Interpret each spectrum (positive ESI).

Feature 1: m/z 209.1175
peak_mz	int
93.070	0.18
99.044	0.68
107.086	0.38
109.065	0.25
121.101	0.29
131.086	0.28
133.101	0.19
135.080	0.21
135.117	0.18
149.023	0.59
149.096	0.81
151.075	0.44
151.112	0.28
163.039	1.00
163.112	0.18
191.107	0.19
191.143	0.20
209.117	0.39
The ion is C12H17O3+. (p = 1.00). Retention 8.0 min.
Peak assignments: 209.117: C12H17O3+ (precursor); 191.107: C12H15O2+ (H2O lost); 163.112: C11H15O+ (CH2O2 lost); 151.112: C10H15O+ (C2H2O2 lost); 151.075: C9H11O2+ (C3H6O lost); 135.117: C10H15+ (C2H2O3 lost); 131.086: C10H11+ (C2H6O3 lost); 109.065: C7H9O+; 107.086: C8H11+; 99.044: C5H7O2+; 93.070: C7H9+

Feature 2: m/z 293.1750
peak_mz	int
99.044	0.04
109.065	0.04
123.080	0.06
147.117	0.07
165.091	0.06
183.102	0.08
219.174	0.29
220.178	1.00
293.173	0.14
Ion formula probably C17H25O4+. Much of the strong signal is not assigned to this ion. Retention 8.0 min.

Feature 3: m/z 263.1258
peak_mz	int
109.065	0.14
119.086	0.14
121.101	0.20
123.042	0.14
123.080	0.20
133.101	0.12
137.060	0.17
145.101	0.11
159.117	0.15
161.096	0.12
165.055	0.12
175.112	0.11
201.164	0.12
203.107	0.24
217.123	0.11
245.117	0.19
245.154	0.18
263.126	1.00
Likely formula C13H20O4 ([M+Na]+, ion C13H20NaO4+). A better scan would help confirm this. (p = 0.87). Retention 8.1 min.
Peak assignments: 263.126: C13H20NaO4+ (precursor); 203.107: C13H15O2+ (H5NaO2 lost); 175.112: C12H15O+ (CH5NaO3 lost); 165.055: C9H9O3+ (C4H11NaO lost); 161.096: C11H13O+; 159.117: C12H15+; 145.101: C11H13+; 137.060: C8H9O2+; 123.042: C5H8NaO2+; 119.086: C9H11+; 109.065: C7H9O+

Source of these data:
Source given for the study: environmental samples
Mass spectrometer: Q Exactive
Preparation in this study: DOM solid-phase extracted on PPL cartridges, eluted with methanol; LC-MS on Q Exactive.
Setting: water depth 2 m
Extract: PPL solid-phase extraction, methanol
Material: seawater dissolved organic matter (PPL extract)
Study: DOM - Patagonia Fjord
Repository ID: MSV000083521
